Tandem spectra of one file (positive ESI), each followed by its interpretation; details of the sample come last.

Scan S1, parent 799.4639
m/z 105.0710 : 2.4; 120.0839 : 2.4; 124.0892 : 2.1; 135.0845 : 2.8; 168.1106 : 2.4; 179.1364 : 2.2; 184.0741 : 2.8 = C9H12O4+•; 185.0431 : 2.4 = C6H10NaO5+; 215.1539 : 2.1; 217.1128 : 3.2; 243.0734 : 3.3; 259.2099 : 3.6; 261.2202 : 2.4; 263.1591 : 2.2; 273.1809 : 2.1; 285.0696 : 2.5; 303.0716 : 7.5 = C12H15O9+; 303.1589 : 3.4 = C18H23O4+; 307.2227 : 3.0; 308.1656 : 2.1; 308.2401 : 2.8; 313.2711 : 2.7; 315.2291 : 3.3 = C19H32NaO2+; 358.1903 : 2.1 = C23H27NaO2+•; 366.9113 : 2.4; 369.1944 : 2.1; 451.1949 : 2.6; 519.2933 : 14.3; 520.2947 : 5.0; 521.2375 : 16.5; 522.2330 : 2.7; 584.4472 : 2.3 = C37H60O5+•; 585.4540 : 2.2 = C37H61O5+; 598.1121 : 2.2; 694.3034 : 2.5; 799.4607 : 100.0 = precursor
Assignment: C43H68NaO12+; most likely C43H68O12 as [M+Na]+. No structure assigned. A better scan would help confirm this. Estimated probability 0.77. Retention 11.0 min.

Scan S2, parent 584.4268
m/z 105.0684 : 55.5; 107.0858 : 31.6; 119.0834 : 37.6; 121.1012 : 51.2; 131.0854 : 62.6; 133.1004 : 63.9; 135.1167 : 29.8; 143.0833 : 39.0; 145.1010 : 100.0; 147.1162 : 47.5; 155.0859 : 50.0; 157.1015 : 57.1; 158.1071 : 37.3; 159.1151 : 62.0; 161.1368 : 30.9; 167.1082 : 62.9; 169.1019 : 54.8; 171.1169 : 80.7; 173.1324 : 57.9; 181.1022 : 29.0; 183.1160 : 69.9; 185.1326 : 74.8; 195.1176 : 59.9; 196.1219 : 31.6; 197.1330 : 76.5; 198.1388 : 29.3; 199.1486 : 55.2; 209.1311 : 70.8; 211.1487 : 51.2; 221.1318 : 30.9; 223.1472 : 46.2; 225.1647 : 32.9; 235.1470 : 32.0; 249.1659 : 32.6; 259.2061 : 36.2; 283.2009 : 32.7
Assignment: Fragments with one fitting formula: 173.1324 C13H17+, 171.1169 C13H15+, 169.1019 C13H13+, 157.1015 C12H13+, 155.0859 C12H11+, 147.1162 C11H15+, 145.1010 C11H13+, 135.1167 C10H15+, 133.1004 C10H13+, 131.0854 C10H11+, 121.1012 C9H13+, 107.0858 C8H11+. Formula: undetermined. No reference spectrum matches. Retention 11.1 min.

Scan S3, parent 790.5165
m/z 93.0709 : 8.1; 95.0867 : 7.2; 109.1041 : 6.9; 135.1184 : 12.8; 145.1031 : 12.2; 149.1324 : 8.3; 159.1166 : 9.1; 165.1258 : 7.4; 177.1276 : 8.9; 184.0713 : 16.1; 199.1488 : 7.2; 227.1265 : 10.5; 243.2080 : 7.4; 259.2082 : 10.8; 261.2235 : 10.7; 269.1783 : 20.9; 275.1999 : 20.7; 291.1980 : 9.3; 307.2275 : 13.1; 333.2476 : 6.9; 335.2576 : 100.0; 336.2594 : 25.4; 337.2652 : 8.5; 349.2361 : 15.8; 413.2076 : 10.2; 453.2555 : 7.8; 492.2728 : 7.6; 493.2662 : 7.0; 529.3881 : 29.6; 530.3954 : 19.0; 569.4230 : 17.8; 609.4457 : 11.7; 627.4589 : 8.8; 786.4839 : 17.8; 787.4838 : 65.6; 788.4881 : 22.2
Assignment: Fragments with one fitting formula: 159.1166 C12H15+, 149.1324 C11H17+, 93.0709 C7H9+. Formula: undetermined. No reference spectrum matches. Retention 11.1 min.

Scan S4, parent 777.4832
m/z 93.0645 : 8.2; 95.0392 : 8.0; 109.1017 : 8.7 = C8H13+; 129.0691 : 9.2 = C10H9+; 131.0886 : 8.0; 133.1023 : 34.4 = C10H13+; 135.1199 : 7.5; 147.1167 : 7.7 = C11H15+; 149.0960 : 13.2 = C10H13O+; 149.1309 : 13.1; 151.1133 : 11.5; 157.1014 : 8.1 = C12H13+; 171.1113 : 10.1; 173.1329 : 8.0 = C13H17+; 183.0625 : 7.7; 195.1452 : 8.2; 215.1822 : 11.2; 231.1754 : 11.7 = C16H23O+; 245.1911 : 15.7 = C17H25O+; 253.1146 : 7.8; 253.1447 : 54.9 = C14H21O4+; 263.2043 : 13.6; 273.1882 : 30.7; 289.1892 : 7.4; 291.1972 : 20.5 = C18H27O3+; 292.2082 : 8.8; 307.1642 : 7.5; 307.2272 : 100.0 = C19H31O3+; 308.2396 : 15.9; 335.2584 : 13.7 = C21H35O3+; 347.2227 : 9.8 = C21H31O4+; 365.2319 : 18.6 = C21H33O5+; 366.2502 : 9.4; 503.3416 : 11.3; 597.4154 : 26.2 = C37H57O6+; 598.4230 : 11.2 = C37H58O6+•
Assignment: C43H69O12+; most likely C43H68O12 as [M+H]+. No structure assigned. This ion alone may not settle the call. Estimated probability 0.81. Retention 11.2 min.

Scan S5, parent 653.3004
m/z 113.0611 : 3.6; 131.0886 : 4.7; 139.0676 : 3.5; 151.9454 : 3.9; 191.9114 : 3.2; 195.1362 : 3.2; 205.9663 : 3.2; 225.1384 : 4.2 = C15H17N2+; 269.1924 : 3.5; 297.0423 : 3.4; 307.1833 : 3.5; 313.2725 : 3.2; 321.2444 : 3.5; 454.1607 : 4.1 = C23H24N3O7+; 471.2072 : 4.3 = C32H27N2O2+; 474.2039 : 3.6; 475.2023 : 4.7 = C31H27N2O3+; 476.2221 : 4.1 = C32H30NO3+; 487.2093 : 4.2 = C30H31O6+; 488.2145 : 3.6; 506.6792 : 3.8; 515.2025 : 4.1; 529.2164 : 4.4; 534.2352 : 3.8; 535.2120 : 3.5; 547.2297 : 3.5; 561.2486 : 100.0 = C34H33N4O4+ (loss of C3H8O3); 562.2571 : 35.7; 563.2474 : 7.3 = C37H31N4O2+ (loss of H10O5); 589.2487 : 15.4 = C35H33N4O5+ (loss of C2H8O2); 590.2324 : 5.9 = C35H32N3O6+ (loss of C2H9NO); 594.2726 : 3.9; 621.2738 : 31.5 = C36H37N4O6+ (loss of CH4O); 622.2607 : 16.1
Assignment: C37H41N4O7+; most likely C37H40N4O7 as [M+H]+. No structure assigned. Likely class: Tetrapyrroles and derivatives. Estimated probability 0.74. Retention 11.2 min.
Chance of each structure for C37H40N4O7 [M+H]+: Haplophytine, COc1c(C23CCN(C)C4(CCC(=O)N4c4c(O)cccc42)C3=O)cc2c(c1OC)N(C)C1C=CC34CCCN5CCC21C53OC(=O)C4, p=0.07; C=Cc1c(C)c2cc3nc(c4c5[nH]c(cc6nc(cc1[nH]2)C(C=O)=C6CC)c(C)c5C(O)C4(OC)C(=O)OC)C(CCC(=O)OC)C3C (in silico), p=0.05; C=CC1=C(C)C2=NC1=CC1=NC(=C(CC)C1=CO)C=C1N=C(C(CC(=O)OC)=C3NC(=C2)C(C)C3CCC(=O)OC)C(C(=O)OC)=C1C, p=0.05; C=Cc1c(C)c2cc3nc(c4c5nc(cc6[nH]c(cc1[nH]2)c(C)c6CC)C(C)=C5C(=O)OC4(OC)C(=O)OC)C(CCC(=O)OC)C3C, p=0.04; other, p=0.79

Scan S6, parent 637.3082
m/z 141.0683 : 1.0; 147.1174 : 11.4 = C11H15+; 148.1212 : 1.4; 159.0807 : 1.3; 161.1344 : 1.3; 163.0168 : 1.9; 175.0172 : 1.7; 189.1647 : 3.3; 227.0495 : 1.9; 239.0484 : 8.5; 240.0514 : 1.2; 260.9940 : 2.1; 283.1069 : 1.4; 295.1126 : 4.1 = C22H15O+; 296.1101 : 1.0; 337.0240 : 61.5 = C11H15O8P2+; 338.0278 : 6.1; 339.0304 : 1.3; 393.0873 : 55.8 = C15H23O8P2+; 394.0906 : 8.7; 395.0907 : 1.6; 413.0537 : 1.1; 449.1536 : 1.8; 469.1167 : 11.6 = C21H27O8P2+; 470.1205 : 3.2; 525.1813 : 51.1 = C25H35O8P2+; 526.1854 : 16.0; 527.1852 : 2.5; 552.2731 : 1.5; 581.2430 : 100.0 = C29H43O8P2+ (loss of C4H8); 582.2481 : 35.8; 583.2541 : 5.7; 637.3044 : 20.7 = precursor
Assignment: Tentative composition C33H51O8P2+. Estimated probability 0.58. Retention 11.4 min.
Chance of each structure for C33H50O8P2 [M+H]+: CC(C)(C)c1ccc(OP2(=O)OCC3(CO2)COP(=O)(Oc2ccc(C(C)(C)C)cc2C(C)(C)C)OC3)c(C(C)(C)C)c1, p=0.47; other, p=0.53

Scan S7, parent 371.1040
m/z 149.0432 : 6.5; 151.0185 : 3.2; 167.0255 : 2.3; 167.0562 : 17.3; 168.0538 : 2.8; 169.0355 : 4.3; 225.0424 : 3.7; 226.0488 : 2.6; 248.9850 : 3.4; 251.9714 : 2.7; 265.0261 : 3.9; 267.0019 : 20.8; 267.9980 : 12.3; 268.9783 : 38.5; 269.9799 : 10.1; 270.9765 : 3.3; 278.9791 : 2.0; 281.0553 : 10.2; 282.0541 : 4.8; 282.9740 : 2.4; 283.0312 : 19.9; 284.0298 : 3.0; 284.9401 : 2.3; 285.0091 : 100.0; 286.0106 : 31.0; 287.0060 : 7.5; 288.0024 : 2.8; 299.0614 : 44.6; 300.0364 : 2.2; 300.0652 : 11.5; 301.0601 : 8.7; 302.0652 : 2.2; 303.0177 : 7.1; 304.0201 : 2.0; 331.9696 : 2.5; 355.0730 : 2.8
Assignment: Likely siloxane background ion. Estimated probability 0.95. Retention 11.8 min.

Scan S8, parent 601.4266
m/z 119.0850 : 7.9 = C9H11+; 121.1007 : 6.2 = C9H13+; 133.1015 : 7.2 = C10H13+; 137.0962 : 6.3 = C9H13O+; 145.1018 : 14.9 = C11H13+; 147.0804 : 11.0 = C10H11O+; 151.0762 : 7.9 = C9H11O2+; 157.1013 : 12.2 = C12H13+; 159.1167 : 10.9 = C12H15+; 163.1121 : 10.8 = C11H15O+; 165.0910 : 54.9 = C10H13O2+; 166.0944 : 6.7; 171.1165 : 10.2 = C13H15+; 181.1214 : 12.3; 183.1165 : 7.5 = C14H15+; 185.1326 : 7.7 = C14H17+; 189.1274 : 6.9 = C13H17O+; 197.1319 : 6.0 = C15H17+; 203.1430 : 27.6 = C14H19O+; 204.1459 : 5.6; 207.1377 : 9.3 = C13H19O2+; 211.1472 : 5.7 = C16H19+; 221.1535 : 100.0 = C14H21O2+; 222.1576 : 16.7; 234.1607 : 6.8; 247.1693 : 14.7 = C16H23O2+; 274.1906 : 7.2; 287.2000 : 12.4 = C19H27O2+; 299.1996 : 10.4 = C20H27O2+; 313.2165 : 8.3 = C21H29O2+; 325.2158 : 8.3 = C22H29O2+; 340.2391 : 23.7 = C23H32O2+•; 352.2400 : 12.3 = C24H32O2+•; 365.2451 : 6.0; 427.2836 : 8.1 = C27H39O4+; 440.2932 : 13.7 = C28H40O4+•
Assignment: Tentative composition C40H57O4+. Estimated probability 0.79. Retention 12.2 min.

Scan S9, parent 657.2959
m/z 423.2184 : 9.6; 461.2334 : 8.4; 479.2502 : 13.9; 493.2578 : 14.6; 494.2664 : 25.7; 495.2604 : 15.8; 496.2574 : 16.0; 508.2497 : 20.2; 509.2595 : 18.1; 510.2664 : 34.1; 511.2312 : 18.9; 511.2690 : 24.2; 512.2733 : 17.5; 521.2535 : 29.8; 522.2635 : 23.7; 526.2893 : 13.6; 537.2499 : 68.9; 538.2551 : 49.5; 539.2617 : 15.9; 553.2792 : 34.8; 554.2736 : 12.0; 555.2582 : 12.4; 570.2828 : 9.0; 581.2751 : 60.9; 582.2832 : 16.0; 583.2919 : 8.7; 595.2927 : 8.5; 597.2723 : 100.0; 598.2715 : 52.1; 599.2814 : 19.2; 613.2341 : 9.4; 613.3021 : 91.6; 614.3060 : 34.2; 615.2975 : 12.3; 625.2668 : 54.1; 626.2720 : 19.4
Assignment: Precursor loses CH4O to 625.2668, CO2 to 613.3021, C2H4O2 to 597.2723. Formula: undetermined. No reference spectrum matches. Retention 12.2 min.

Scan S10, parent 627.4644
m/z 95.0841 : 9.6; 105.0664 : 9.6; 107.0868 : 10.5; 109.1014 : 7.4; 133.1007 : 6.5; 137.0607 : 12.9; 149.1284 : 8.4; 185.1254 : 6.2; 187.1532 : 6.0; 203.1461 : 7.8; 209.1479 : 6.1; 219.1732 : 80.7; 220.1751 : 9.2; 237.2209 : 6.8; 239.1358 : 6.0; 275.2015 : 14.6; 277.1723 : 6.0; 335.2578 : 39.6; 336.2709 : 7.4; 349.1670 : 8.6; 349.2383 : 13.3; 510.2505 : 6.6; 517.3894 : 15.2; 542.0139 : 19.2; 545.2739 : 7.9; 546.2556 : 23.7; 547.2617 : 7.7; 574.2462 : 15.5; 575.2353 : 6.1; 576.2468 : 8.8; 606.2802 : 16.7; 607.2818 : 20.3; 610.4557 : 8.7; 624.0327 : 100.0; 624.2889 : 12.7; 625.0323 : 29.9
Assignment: Fragments with one fitting formula: 149.1284 C6H17N2O2+, 137.0607 C8H9O2+, 133.1007 C10H13+, 109.1014 C8H13+. Formula: undetermined. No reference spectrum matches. Retention 12.5 min.

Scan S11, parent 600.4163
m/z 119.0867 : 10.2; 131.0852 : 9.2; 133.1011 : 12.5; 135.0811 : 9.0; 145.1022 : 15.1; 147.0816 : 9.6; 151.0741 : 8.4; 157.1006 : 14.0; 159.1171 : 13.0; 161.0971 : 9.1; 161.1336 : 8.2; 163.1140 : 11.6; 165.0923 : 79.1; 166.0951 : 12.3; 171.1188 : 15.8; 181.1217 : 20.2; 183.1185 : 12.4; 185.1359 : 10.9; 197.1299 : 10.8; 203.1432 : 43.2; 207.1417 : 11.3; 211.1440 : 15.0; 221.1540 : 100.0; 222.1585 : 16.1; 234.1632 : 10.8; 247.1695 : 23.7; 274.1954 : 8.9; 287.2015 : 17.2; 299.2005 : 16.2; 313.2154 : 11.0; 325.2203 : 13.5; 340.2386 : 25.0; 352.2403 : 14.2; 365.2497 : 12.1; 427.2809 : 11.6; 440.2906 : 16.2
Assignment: Fragments with one fitting formula: 161.1336 C12H17+, 159.1171 C12H15+, 157.1006 C12H13+, 145.1022 C11H13+, 135.0811 C9H11O+, 133.1011 C10H13+, 131.0852 C10H11+. Formula: undetermined. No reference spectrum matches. Retention 12.5 min.

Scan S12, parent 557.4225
m/z 95.0843 : 14.2; 107.0872 : 20.7; 109.1015 : 16.8 = C8H13+; 119.0834 : 26.5; 121.1019 : 29.8 = C9H13+; 123.1147 : 14.9; 133.0996 : 29.7; 135.1152 : 20.4; 145.1023 : 26.4 = C11H13+; 147.1161 : 26.7 = C11H15+; 149.1325 : 25.1 = C11H17+; 157.1016 : 17.4 = C12H13+; 159.1162 : 23.1 = C12H15+; 161.1306 : 21.7; 163.1108 : 11.5; 171.1196 : 19.1; 173.1333 : 29.2 = C13H17+; 175.1490 : 12.4 = C13H19+; 185.1276 : 13.6; 187.1495 : 15.4; 201.1653 : 13.3; 203.1821 : 12.0; 211.1526 : 12.1; 213.1634 : 20.6 = C16H21+; 215.1802 : 30.3 = C16H23+; 231.1774 : 29.5; 233.1893 : 24.0 = C16H25O+; 307.2273 : 40.7 = C19H31O3+; 308.2301 : 11.1; 309.2426 : 14.2 = C19H33O3+; 327.2680 : 13.4 = C23H35O+; 459.3493 : 11.5 = C29H47O4+ (loss of C6H10O); 465.3761 : 22.2; 487.3448 : 10.6 = C30H47O5+ (loss of C5H10); 539.4041 : 16.3; 557.4231 : 100.0 = precursor
Assignment: Tentative composition C35H57O5+. Retention 12.8 min.

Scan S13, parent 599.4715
m/z 109.0994 : 11.9; 119.0844 : 13.6; 121.1034 : 10.4; 131.0864 : 10.9 = C10H11+; 137.0973 : 11.1; 145.1001 : 40.8; 147.0802 : 21.1 = C10H11O+; 149.0962 : 10.2 = C10H13O+; 151.0771 : 16.1; 157.0998 : 23.5; 159.1198 : 22.5; 160.0882 : 23.9 = C11H12O+•; 163.1130 : 12.4; 165.0911 : 66.7 = C10H13O2+; 171.1178 : 16.1 = C13H15+; 173.1357 : 13.5; 181.1207 : 19.4; 185.1308 : 13.6; 187.1461 : 10.8; 189.1310 : 11.1; 197.1305 : 25.0; 203.1444 : 34.8 = C14H19O+; 207.1380 : 18.8 = C13H19O2+; 209.1338 : 11.9 = C16H17+; 221.1542 : 100.0 = C14H21O2+; 222.1580 : 18.6; 223.1483 : 12.0 = C17H19+; 247.1705 : 14.3 = C16H23O2+; 286.1882 : 15.6; 287.2062 : 12.2; 299.2002 : 26.0 = C20H27O2+; 325.2160 : 10.3 = C22H29O2+; 340.2431 : 15.4; 352.2363 : 20.2; 520.3527 : 10.2; 599.4697 : 17.9 = precursor
Assignment: Tentative composition C38H63O5+. A better scan would help confirm this. Estimated probability 0.81. Retention 12.8 min.

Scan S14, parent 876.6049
m/z 149.8808 : 4.2; 161.1322 : 5.1 = C12H17+; 167.1850 : 3.2; 233.2274 : 7.1 = C17H29+; 245.2303 : 4.6; 250.2520 : 13.0 = C17H32N+; 251.2556 : 5.1; 259.0446 : 3.4; 262.1918 : 3.8; 262.2541 : 100.0 = C18H32N+; 263.2578 : 10.4; 264.2515 : 4.8; 272.2628 : 7.4; 273.0361 : 2.9; 273.2621 : 3.2; 275.1942 : 3.2; 280.2644 : 10.5 = C18H34NO+; 320.8689 : 3.1; 389.1888 : 2.8; 455.4517 : 3.1; 504.4846 : 4.9; 505.4751 : 3.2; 505.6777 : 3.5; 512.1258 : 3.0; 516.4761 : 30.2 = C34H62NO2+; 517.4772 : 12.7; 518.4930 : 6.8 = C34H64NO2+; 534.4869 : 23.9 = C34H64NO3+; 535.4965 : 9.2; 556.3825 : 2.9; 696.5497 : 3.5; 858.5597 : 4.3; 860.6074 : 3.9
Assignment: Tentatively the lipid Hex2Cer 34:2;O3 (C46H85NO14, [M+H]+). Estimated probability 0.90. Retention 12.9 min.

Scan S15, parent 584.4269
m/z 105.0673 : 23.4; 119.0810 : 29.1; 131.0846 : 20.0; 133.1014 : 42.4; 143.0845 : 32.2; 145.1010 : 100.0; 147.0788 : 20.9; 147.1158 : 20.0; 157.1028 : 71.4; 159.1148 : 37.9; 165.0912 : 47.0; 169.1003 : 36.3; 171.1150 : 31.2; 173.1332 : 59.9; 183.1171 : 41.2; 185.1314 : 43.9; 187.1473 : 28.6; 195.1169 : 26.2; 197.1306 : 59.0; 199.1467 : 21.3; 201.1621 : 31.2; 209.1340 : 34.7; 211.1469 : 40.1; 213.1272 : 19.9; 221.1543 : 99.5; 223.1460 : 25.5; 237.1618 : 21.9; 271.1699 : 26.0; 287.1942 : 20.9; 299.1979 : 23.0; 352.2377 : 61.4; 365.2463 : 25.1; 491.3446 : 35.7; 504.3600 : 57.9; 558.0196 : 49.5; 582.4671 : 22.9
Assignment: Fragments with one fitting formula: 173.1332 C13H17+, 145.1010 C11H13+, 133.1014 C10H13+, 119.0810 C4H11N2O2+. Formula: undetermined. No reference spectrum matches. Retention 13.0 min.

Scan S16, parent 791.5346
m/z 93.0680 : 6.6; 105.0725 : 4.9; 109.1012 : 6.6 = C8H13+; 117.0716 : 5.4; 121.1016 : 5.8 = C9H13+; 123.1197 : 6.0; 125.0975 : 5.9; 131.0881 : 8.1; 133.1015 : 11.5 = C10H13+; 135.1180 : 4.9 = C10H15+; 137.0944 : 5.6; 147.1156 : 6.3; 149.1346 : 10.9; 150.1408 : 4.6; 157.1027 : 4.6; 159.1161 : 10.1 = C12H15+; 161.1302 : 5.1; 177.1274 : 5.4 = C12H17O+; 179.1453 : 10.6; 184.0712 : 21.1; 187.1469 : 7.1; 195.1442 : 4.7; 257.1901 : 6.0 = C18H25O+; 259.2017 : 17.6; 261.2249 : 8.0; 277.2164 : 23.9 = C18H29O2+; 333.2396 : 13.1; 335.2575 : 100.0 = C21H35O3+; 336.2557 : 20.2; 337.2643 : 6.9; 351.2523 : 31.1 = C21H35O4+; 352.2524 : 4.8; 353.2633 : 5.3; 611.4706 : 25.6 = C39H63O5+; 612.4636 : 13.0 = C35H64O8+•; 789.4873 : 5.2
Assignment: Tentative composition C45H75O11+. A better scan would help confirm this. Estimated probability 0.71. Retention 13.0 min.
Chance of each structure for C45H74O11 [M+H]+: oligomycin A, CCC1C=CC=CCC(C)C(O)C(C)(O)C(=O)C(C)C(O)C(C)C(=O)C(C)C(O)C(C)C=CC(=O)OC2C(C)C(CC1)OC1(CCC(C)C(CC(C)O)O1)C2C, p=0.14; other, p=0.86

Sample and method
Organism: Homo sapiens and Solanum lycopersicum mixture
Instrument: maXis
Preparation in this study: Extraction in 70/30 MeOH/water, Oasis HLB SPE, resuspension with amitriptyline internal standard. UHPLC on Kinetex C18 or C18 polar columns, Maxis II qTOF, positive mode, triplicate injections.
Extract: 70/30 methanol/water, SPE Oasis HLB
Serum percent: 25
Material: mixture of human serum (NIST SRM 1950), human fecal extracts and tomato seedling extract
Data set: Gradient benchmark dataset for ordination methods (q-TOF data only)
